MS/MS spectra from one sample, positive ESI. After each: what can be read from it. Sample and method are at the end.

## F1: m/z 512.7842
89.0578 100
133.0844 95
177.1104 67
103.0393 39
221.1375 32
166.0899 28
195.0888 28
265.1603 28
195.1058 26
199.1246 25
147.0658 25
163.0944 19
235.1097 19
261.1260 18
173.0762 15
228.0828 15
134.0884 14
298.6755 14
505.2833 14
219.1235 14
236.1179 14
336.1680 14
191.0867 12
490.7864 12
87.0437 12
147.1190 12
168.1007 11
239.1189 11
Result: By mass alone: 103.0393 C4H7O3+, 87.0437 C4H7O2+. tR 3.6 min.

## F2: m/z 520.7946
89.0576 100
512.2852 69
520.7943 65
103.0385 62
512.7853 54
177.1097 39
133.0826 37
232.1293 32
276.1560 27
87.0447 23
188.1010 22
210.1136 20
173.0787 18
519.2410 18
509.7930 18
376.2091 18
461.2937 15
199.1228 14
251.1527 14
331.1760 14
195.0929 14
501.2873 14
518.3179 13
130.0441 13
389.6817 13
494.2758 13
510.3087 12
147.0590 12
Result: By mass alone: 103.0385 C4H7O3+, 87.0447 C4H7O2+. tR 3.6 min.

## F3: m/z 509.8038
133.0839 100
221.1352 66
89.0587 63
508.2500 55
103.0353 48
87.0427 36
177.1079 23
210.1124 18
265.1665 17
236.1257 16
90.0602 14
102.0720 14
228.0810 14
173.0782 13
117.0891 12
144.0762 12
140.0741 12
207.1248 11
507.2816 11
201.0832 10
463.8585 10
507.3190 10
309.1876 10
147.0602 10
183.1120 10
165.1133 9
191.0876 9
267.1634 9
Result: By mass alone: 144.0762 C5H10N3O2+, 89.0587 C4H9O2+. Often a marker: 89.0587 (polyethylene glycol unit); isomers are possible. tR 3.6 min.

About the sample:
Source: Homo sapiens
MS platform: maXis
Preparation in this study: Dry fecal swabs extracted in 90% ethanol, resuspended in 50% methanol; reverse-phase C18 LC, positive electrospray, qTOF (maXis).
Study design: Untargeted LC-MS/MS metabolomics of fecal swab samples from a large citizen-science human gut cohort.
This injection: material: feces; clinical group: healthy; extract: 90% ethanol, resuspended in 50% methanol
Study: AmericanGut3K dataset
Keywords: Fecal
MassIVE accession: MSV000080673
